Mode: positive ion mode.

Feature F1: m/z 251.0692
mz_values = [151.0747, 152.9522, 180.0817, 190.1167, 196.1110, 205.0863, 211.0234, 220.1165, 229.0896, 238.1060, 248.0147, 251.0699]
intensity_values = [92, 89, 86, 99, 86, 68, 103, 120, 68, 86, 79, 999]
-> Best ion formula, uncertain: C14H12NaO3+. Another ion of the same compound would help confirm this. RT = 441 s

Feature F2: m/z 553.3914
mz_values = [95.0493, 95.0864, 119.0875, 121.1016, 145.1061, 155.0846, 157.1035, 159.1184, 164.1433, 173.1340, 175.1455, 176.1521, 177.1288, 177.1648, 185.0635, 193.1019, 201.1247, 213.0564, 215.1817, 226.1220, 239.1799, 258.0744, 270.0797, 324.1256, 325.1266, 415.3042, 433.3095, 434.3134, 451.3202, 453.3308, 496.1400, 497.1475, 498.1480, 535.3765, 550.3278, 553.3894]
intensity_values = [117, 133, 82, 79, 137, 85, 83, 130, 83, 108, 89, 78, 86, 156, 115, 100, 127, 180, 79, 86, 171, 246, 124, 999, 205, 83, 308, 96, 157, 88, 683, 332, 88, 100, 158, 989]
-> Best ion formula, uncertain: C35H53O5+. A better scan would help confirm this. RT = 441 s

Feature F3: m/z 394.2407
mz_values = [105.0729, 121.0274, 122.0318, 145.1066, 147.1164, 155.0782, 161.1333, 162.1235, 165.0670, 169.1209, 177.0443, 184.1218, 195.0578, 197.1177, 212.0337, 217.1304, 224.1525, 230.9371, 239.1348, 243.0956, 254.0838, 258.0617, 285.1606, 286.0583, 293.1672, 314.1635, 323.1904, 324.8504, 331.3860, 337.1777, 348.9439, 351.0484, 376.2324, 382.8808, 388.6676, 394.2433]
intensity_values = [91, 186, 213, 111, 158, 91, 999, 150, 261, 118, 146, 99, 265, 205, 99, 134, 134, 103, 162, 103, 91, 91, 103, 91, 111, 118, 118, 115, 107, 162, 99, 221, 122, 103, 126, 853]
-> Best ion formula, uncertain: C25H32NO3+. A better scan would help confirm this. RT = 442 s

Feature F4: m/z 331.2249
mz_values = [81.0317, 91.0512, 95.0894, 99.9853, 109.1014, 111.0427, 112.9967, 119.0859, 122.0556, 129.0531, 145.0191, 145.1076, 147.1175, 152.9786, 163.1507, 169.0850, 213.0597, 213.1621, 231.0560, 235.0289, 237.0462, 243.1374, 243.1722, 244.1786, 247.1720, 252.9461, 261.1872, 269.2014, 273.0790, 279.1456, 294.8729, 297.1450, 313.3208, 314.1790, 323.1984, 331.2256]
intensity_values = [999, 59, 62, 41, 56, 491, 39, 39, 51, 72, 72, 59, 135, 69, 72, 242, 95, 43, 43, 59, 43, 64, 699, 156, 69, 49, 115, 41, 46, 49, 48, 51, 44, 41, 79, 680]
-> Best ion formula, uncertain: C19H32NaO3+. Class: Prenol lipids. Confidence 0.71. RT = 445 s.
Possible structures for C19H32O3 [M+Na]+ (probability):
- CC1=CC2C(CC1OC(=O)C(C)C)C(C)CCC2C(C)(C)O (22%)
- not listed (78%)
Peaks:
- 81.0317 C3H6NaO+
- 109.1014 C8H13+
- 111.0427 C4H8NaO2+
- 129.0531 C4H10NaO3+
- 147.1175 C11H15+
- 169.0850 C7H14NaO3+
- 243.1374 C14H20NaO2+ loss of C5H12O
- 243.1722 C15H24NaO+ loss of C4H8O2
- 247.1720 C16H23O2+ loss of C3H9NaO
- 261.1872 C17H25O2+ loss of C2H7NaO
- 331.2256 C19H32NaO3+ precursor

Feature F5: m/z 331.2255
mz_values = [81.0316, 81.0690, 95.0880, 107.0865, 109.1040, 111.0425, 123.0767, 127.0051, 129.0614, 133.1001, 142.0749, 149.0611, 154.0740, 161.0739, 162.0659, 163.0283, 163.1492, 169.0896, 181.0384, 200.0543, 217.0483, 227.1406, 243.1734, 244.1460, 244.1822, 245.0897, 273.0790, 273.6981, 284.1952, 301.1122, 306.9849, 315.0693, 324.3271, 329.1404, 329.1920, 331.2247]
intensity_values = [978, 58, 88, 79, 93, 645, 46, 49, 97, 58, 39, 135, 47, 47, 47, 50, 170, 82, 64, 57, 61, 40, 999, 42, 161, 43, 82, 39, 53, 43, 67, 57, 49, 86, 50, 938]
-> Best ion formula, uncertain: C19H32NaO3+. Confidence 0.71. RT = 446 s.
Possible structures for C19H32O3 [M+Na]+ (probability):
- CC1=CC2C(CC1OC(=O)C(C)C)C(C)CCC2C(C)(C)O (23%)
- not listed (77%)
Peaks:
- 81.0316 C3H6NaO+
- 107.0865 C8H11+
- 111.0425 C4H8NaO2+
- 149.0611 C9H9O2+
- 163.1492 C12H19+
- 227.1406 C14H20NaO+
- 331.2247 C19H32NaO3+ precursor

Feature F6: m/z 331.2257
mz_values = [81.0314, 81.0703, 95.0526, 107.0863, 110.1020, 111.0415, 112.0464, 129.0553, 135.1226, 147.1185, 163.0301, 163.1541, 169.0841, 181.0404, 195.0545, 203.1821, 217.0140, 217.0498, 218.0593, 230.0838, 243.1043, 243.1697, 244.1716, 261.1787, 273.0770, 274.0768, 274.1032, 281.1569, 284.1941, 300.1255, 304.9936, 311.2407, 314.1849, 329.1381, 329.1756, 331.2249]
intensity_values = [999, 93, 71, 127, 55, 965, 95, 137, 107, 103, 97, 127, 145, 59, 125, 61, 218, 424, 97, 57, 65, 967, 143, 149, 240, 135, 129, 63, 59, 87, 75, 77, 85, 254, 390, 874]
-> Best ion formula, uncertain: C19H32NaO3+. A better scan would help confirm this. RT = 447 s

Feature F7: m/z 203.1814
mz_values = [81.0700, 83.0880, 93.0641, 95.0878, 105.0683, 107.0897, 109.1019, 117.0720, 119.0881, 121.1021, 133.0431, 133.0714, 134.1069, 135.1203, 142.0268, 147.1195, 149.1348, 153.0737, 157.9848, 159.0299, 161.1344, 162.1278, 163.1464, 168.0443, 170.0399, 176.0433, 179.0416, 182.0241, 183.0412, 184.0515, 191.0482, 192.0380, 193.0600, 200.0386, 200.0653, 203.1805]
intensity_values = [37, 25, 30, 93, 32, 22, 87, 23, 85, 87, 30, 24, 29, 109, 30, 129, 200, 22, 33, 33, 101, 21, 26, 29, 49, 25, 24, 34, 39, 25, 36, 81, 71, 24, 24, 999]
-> Precursor loses C3H6 to 161.1344, C4H8 to 147.1195, C5H8 to 135.1203. Fragments with one fitting formula: 161.1344 C12H17+, 121.1021 C9H13+, 109.1019 C8H13+. RT = 448 s

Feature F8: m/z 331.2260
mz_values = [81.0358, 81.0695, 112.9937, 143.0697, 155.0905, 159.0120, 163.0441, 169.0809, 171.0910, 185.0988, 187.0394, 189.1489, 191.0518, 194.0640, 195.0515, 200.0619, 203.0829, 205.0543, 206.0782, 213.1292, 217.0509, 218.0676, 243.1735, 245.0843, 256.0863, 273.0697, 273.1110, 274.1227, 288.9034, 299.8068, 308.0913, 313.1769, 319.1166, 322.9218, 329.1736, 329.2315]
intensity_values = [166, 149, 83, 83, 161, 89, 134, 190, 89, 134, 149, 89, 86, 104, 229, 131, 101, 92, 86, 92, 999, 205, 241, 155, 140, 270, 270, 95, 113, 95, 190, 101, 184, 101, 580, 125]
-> Best ion formula, uncertain: C19H32NaO3+. A better scan would help confirm this. Much of the strong signal is not assigned to this ion. RT = 449 s

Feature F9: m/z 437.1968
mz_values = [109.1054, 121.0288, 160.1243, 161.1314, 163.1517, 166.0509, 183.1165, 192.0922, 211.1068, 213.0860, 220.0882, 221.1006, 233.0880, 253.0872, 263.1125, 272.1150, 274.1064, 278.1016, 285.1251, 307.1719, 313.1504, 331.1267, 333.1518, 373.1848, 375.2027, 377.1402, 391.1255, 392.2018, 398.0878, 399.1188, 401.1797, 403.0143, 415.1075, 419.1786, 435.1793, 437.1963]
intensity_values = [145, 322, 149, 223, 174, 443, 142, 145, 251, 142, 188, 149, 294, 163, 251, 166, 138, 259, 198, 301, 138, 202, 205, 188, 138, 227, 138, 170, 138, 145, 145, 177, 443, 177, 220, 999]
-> Best ion formula, uncertain: C24H30NaO6+. Another ion of the same compound would help confirm this. Much of the strong signal is not assigned to this ion. RT = 450 s

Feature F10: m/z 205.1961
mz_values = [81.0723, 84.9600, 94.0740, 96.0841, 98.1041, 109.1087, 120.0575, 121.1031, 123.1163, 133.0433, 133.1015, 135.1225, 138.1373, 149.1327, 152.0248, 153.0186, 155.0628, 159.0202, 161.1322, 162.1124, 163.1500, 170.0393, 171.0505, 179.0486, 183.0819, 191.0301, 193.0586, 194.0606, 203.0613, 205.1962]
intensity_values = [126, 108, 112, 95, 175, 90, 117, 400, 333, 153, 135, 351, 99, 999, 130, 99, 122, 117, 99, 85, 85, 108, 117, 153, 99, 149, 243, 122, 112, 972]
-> Composition C15H25+; not identified further. RT = 451 s

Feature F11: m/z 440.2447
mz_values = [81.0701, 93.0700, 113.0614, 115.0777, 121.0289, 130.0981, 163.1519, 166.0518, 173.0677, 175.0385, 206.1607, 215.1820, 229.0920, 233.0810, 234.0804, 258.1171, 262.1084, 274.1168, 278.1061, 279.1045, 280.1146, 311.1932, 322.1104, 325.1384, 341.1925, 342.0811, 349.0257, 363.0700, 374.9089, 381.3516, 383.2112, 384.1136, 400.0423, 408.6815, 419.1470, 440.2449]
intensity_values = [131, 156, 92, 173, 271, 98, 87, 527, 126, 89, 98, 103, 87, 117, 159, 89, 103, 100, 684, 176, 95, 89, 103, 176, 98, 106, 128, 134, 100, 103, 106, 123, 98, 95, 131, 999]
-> Best ion formula, uncertain: C26H34NO5+. A better scan would help confirm this. Confidence 0.76. RT = 456 s.
Peaks:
- 81.0701 C6H9+
- 93.0700 C7H9+
- 113.0614 C6H9O2+
- 121.0289 C7H5O2+
- 166.0518 C8H8NO3+
- 175.0385 C10H7O3+
- 215.1820 C16H23+
- 233.0810 C13H13O4+
- 262.1084 C14H16NO4+
- 278.1061 C14H16NO5+
- 279.1045 C18H15O3+
- 341.1925 C25H25O+ loss of CH9NO4
- 440.2449 C26H34NO5+ precursor

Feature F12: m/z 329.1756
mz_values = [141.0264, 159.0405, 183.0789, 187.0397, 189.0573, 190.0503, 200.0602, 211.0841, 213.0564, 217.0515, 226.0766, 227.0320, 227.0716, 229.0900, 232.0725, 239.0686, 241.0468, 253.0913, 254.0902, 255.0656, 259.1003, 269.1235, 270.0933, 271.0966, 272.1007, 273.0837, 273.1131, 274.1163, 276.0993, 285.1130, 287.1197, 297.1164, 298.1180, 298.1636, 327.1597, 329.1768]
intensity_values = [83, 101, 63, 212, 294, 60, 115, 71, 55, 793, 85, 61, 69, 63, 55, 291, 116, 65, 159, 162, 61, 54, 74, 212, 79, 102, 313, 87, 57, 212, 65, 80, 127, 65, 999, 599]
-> Likely formula C20H24O4 ([M+H]+, ion C20H25O4+). RT = 456 s

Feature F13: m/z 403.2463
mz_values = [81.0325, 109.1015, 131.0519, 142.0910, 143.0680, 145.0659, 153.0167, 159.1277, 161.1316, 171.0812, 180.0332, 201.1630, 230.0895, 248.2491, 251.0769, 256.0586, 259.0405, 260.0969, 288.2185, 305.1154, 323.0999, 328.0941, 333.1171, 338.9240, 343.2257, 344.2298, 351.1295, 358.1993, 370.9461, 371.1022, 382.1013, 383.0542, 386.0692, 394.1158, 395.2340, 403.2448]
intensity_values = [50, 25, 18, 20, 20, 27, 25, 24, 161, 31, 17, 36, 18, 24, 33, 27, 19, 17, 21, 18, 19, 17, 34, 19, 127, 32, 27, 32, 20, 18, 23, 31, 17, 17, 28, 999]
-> Composition C22H36NaO5+; not identified further. A better scan would help confirm this. RT = 457 s

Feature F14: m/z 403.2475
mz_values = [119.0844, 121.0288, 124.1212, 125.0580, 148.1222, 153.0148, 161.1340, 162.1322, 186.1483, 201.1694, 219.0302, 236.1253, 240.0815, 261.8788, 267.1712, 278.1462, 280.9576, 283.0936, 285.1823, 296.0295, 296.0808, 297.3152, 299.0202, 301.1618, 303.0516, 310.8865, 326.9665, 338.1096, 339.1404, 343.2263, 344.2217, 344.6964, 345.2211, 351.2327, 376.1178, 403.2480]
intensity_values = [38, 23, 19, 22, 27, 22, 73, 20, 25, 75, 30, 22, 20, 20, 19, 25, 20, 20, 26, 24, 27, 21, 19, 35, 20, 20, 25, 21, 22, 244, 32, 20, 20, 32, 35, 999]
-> Best ion formula, uncertain: C24H35O5+. Confidence 0.60. RT = 457 s.
Peaks:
- 121.0288 C7H5O2+
- 161.1340 C12H17+
- 219.0302 C11H7O5+
- 301.1618 C22H21O+
- 343.2263 C22H31O3+ loss of C2H4O2
- 403.2480 C24H35O5+ precursor

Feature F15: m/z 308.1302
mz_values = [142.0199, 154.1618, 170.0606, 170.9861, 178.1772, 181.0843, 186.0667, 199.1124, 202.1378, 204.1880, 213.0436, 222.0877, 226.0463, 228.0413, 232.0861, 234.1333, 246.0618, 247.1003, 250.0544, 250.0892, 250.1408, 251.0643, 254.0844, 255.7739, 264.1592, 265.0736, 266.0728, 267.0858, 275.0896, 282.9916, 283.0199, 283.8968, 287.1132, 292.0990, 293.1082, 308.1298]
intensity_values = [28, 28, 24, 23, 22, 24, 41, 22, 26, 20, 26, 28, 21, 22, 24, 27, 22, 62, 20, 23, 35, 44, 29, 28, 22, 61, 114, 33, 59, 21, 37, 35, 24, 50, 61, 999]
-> Best ion formula, uncertain: C19H18NO3+. A better scan would help confirm this. RT = 457 s

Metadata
Organism: Citrus sinensis
Mass spectrometer: maXis 4G
Preparation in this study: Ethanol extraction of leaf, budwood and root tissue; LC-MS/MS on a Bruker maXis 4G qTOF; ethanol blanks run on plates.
Genotype: rootstock Swingle
Extract: ethanol
Disease rating: 3.5
Strain: Hamlin scion
Health: Sick
Material: Roots
Setting: orchard grove
Study: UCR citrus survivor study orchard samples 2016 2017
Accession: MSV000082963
